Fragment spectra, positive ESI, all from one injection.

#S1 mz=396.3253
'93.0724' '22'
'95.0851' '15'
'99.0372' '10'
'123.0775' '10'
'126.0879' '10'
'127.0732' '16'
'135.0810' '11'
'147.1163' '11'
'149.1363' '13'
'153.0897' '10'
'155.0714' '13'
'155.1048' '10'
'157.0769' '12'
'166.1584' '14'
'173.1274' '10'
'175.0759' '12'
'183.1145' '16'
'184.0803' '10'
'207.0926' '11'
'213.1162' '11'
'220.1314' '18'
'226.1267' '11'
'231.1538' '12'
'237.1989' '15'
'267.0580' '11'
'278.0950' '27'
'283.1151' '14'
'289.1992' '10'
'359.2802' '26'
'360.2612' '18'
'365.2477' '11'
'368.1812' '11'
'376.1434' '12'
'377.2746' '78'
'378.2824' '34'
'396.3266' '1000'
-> Fragments with one fitting formula: 166.1584 C11H20N+, 147.1163 C11H15+, 95.0851 C7H11+. Retention time: 4.1 min.

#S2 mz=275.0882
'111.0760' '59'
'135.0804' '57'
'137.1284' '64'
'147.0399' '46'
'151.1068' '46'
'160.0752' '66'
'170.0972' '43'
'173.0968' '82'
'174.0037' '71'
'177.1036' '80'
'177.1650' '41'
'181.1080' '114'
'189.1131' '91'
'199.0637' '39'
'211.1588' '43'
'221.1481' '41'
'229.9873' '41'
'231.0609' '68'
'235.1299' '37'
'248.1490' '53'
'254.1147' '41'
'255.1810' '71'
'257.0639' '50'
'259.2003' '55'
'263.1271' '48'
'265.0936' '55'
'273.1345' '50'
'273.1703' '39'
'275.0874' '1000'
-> The ion is C13H16NaO5+. Another ion of the same compound would help confirm this. Retention time: 4.1 min.

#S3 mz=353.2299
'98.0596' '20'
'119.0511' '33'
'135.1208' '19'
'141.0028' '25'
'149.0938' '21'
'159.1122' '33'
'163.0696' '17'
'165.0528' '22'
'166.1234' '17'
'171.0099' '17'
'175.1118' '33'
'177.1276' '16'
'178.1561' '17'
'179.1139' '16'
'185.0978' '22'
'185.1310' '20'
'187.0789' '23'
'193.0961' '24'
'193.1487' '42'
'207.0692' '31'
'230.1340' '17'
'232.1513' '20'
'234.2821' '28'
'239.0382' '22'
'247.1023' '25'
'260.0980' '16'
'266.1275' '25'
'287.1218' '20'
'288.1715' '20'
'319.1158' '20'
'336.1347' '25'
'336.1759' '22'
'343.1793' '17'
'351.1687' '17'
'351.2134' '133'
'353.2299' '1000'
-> Ion formula probably C20H33O5+. A better scan would help confirm this. Retention time: 4.1 min.

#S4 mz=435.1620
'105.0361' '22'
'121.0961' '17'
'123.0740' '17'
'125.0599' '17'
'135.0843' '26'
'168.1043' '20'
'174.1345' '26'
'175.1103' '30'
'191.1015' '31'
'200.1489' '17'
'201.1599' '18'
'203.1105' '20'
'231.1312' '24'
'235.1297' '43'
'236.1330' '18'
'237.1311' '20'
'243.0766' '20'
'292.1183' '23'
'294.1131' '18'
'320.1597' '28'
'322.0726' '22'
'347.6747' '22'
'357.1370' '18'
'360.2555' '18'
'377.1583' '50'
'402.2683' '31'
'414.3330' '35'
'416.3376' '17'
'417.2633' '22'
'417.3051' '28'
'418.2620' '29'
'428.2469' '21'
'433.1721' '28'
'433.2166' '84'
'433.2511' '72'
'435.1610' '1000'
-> Ion formula probably C20H28NaO9+. A better scan would help confirm this. Retention time: 4.1 min.

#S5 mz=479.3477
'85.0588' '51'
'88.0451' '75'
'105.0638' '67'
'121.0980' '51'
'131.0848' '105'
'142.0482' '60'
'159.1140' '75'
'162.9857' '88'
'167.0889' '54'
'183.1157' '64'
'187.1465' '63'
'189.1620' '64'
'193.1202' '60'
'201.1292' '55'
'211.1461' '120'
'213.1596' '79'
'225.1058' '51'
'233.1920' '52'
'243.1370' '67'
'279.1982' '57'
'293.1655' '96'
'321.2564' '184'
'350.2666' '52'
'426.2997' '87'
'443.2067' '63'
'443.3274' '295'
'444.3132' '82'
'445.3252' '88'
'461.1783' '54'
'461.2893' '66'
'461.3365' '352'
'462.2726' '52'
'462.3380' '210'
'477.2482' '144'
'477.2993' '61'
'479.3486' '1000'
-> Ion formula probably C27H47N2O5+. Retention time: 4.1 min.

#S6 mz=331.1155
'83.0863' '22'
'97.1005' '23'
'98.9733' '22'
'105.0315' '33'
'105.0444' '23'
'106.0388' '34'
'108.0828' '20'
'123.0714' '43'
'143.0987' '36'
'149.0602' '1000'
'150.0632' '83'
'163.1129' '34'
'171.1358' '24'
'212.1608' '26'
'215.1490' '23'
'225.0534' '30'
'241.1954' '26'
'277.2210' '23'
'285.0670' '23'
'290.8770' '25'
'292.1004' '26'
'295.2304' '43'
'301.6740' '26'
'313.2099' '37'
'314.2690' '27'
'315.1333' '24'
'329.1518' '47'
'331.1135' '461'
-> Ion formula probably C16H20NaO6+. A better scan would help confirm this. Retention time: 4.1 min.
Annotated peaks: 149.0602: C9H9O2+ loss of C7H11NaO4 | 331.1135: C16H20NaO6+ (precursor)

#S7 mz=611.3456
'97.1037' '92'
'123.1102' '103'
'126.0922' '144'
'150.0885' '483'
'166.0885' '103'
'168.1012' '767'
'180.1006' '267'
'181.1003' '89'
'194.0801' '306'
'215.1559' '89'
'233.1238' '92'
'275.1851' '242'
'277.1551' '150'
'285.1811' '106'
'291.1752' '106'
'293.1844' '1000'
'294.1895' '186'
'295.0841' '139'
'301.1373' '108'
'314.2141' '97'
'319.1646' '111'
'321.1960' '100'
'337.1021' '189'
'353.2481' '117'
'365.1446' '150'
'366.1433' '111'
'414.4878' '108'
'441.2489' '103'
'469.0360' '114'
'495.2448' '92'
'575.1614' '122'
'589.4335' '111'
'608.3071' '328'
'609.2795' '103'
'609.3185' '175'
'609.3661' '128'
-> Ion formula probably C33H47N4O7+. A better scan would help confirm this. Retention time: 4.1 min.
Annotated peaks: 168.1012: C9H14NO2+ | 180.1006: C8H12N4O+• | 181.1003: C14H13+ | 194.0801: C10H12NO3+ | 233.1238: C8H17N4O4+ | 277.1551: C15H21N2O3+ | 285.1811: C14H25N2O4+ | 293.1844: C16H25N2O3+ | 295.0841: C17H13NO4+• | 319.1646: C17H23N2O4+ | 321.1960: C21H25N2O+ | 337.1021: C15H17N2O7+ | 353.2481: C24H33O2+ | 365.1446: C16H21N4O6+ | 366.1433: C20H20N3O4+ | 441.2489: C24H33N4O4+ loss of C9H14O3

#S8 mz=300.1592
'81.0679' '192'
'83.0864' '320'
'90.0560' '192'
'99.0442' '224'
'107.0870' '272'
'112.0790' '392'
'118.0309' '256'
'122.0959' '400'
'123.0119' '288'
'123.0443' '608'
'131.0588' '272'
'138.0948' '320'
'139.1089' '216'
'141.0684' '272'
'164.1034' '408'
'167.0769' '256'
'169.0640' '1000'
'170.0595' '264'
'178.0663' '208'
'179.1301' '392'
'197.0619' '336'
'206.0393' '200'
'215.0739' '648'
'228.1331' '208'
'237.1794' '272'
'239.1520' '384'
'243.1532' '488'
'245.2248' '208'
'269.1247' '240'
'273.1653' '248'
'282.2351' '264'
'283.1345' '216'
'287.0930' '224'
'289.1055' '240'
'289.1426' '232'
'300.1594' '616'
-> The ion is C18H22NO3+. Some main peaks are unassigned, so the spectrum may be mixed. Retention time: 4.1 min.

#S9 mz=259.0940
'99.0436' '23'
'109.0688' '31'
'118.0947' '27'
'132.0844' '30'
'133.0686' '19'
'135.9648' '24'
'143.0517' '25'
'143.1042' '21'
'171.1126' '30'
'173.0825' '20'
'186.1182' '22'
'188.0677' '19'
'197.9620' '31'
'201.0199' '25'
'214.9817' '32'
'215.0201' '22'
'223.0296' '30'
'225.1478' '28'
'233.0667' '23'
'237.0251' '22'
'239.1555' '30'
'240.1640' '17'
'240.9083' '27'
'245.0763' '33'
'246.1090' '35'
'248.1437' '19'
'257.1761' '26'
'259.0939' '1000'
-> Ion formula probably C13H16NaO4+. A better scan would help confirm this. Retention time: 4.1 min.

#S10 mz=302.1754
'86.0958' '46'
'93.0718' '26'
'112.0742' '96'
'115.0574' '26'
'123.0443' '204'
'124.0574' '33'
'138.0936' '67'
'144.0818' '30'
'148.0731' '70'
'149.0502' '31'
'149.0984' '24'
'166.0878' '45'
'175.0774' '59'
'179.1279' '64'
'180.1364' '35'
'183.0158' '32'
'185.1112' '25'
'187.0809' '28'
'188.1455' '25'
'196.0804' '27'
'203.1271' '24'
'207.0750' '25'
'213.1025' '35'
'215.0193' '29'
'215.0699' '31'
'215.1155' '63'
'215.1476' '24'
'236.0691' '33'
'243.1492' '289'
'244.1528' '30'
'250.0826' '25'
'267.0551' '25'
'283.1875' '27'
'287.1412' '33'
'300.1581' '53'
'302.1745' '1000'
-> Ion formula probably C18H24NO3+. A better scan would help confirm this. Retention time: 4.1 min.

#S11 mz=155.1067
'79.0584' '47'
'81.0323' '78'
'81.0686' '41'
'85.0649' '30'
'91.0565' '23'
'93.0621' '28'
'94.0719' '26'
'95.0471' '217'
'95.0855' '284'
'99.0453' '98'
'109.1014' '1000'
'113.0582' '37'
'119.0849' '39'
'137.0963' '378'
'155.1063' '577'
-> C9H15O2+; most likely C9H14O2 as [M+H]+. No structure assigned. A better scan would help confirm this. Retention time: 4.2 min.
Candidates for C9H14O2 [M+H]+, with the chance of each: 4-methyl-2-propan-2-yl-2,3-dihydropyran-6-one, CC1=CC(=O)OC(C(C)C)C1: 0.34 | 2-nonen-4-olide, CCCCCC1C=CC(=O)O1: 0.14 | 2-butan-2-yl-2,3-dihydropyran-6-one, CCC(C)C1CC=CC(=O)O1: 0.03 | 2-butyl-3-methyl-2H-furan-5-one, CCCCC1OC(=O)C=C1C: 0.03 | 2-(3-methylcyclohexen-1-yl)acetic acid, CC1C=C(CC(=O)O)CCC1: 0.03 | not listed: 0.43
Annotated peaks: 95.0855: C7H11+ loss of C2H4O2 | 109.1014: C8H13+ loss of CH2O2 | 137.0963: C9H13O+ loss of H2O | 155.1063: C9H15O2+ (precursor)

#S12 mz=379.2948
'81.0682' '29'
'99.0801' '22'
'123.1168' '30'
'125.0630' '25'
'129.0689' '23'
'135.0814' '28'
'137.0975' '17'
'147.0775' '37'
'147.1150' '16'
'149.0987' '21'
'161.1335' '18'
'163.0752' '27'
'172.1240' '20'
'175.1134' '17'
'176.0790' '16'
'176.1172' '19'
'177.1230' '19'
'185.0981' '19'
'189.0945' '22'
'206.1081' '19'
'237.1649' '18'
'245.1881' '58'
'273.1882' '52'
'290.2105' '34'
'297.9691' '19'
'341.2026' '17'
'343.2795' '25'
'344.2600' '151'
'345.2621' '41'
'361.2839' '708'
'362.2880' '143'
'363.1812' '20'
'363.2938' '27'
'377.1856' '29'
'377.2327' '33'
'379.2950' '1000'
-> Ion formula probably C22H39N2O3+. A better scan would help confirm this. Retention time: 4.2 min.
Annotated peaks: 123.1168: C9H15+ | 290.2105: C18H28NO2+ loss of C4H11NO | 361.2839: C22H37N2O2+ loss of H2O | 379.2950: C22H39N2O3+ (precursor)

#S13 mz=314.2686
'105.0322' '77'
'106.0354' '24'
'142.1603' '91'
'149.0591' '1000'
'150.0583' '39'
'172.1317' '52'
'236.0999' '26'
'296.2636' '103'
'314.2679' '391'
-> The ion is C18H36NO3+. A better scan would help confirm this. Retention time: 4.2 min.

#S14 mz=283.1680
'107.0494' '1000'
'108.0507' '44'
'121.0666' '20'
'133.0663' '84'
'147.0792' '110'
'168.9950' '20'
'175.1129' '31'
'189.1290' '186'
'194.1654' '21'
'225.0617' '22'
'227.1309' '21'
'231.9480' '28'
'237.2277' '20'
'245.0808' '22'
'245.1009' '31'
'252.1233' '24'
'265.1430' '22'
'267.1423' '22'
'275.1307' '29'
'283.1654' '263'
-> C19H23O2+; most likely C19H22O2 as [M+H]+. No structure assigned. A better scan would help confirm this. Retention time: 4.2 min.
Annotated peaks: 107.0494: C7H7O+ loss of C12H16O | 283.1654: C19H23O2+ (precursor)

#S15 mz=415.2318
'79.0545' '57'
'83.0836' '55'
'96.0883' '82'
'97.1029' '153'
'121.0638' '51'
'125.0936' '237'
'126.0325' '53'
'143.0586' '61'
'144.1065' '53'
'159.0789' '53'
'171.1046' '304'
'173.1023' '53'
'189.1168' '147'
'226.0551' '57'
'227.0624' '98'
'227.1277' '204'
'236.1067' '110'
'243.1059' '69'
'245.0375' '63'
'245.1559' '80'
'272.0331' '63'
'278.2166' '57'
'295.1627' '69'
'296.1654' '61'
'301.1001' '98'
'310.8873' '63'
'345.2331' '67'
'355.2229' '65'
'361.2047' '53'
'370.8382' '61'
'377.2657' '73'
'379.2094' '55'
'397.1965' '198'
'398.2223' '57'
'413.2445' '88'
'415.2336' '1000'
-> The ion is C21H35O8+. A better scan would help confirm this. Retention time: 4.2 min.

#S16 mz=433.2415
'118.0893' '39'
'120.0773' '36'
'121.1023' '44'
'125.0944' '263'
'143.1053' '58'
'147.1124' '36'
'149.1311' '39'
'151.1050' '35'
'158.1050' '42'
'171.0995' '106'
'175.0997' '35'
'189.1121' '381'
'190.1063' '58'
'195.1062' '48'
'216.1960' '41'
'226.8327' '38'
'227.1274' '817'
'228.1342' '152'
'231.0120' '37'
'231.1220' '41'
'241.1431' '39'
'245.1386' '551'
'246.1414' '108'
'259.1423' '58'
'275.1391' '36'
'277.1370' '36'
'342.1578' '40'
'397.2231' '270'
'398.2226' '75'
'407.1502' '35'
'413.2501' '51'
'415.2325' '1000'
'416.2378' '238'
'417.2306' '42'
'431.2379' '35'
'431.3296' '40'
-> Ion formula probably C21H37O9+. Retention time: 4.2 min.
Annotated peaks: 189.1121: C9H17O4+ | 227.1274: C12H19O4+ | 231.1220: C11H19O5+ | 245.1386: C12H21O5+ loss of C9H16O4 | 397.2231: C21H33O7+ loss of 2 H2O | 415.2325: C21H35O8+ loss of H2O

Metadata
Species: Homo sapiens
MS platform: maXis
Preparation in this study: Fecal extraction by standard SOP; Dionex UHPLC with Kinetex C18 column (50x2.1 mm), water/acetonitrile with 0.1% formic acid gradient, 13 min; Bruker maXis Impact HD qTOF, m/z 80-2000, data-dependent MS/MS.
Sample metadata: material: feces
Title: Danone fermentation study
Keywords: fecal, fermentation, fermented foods
Accession: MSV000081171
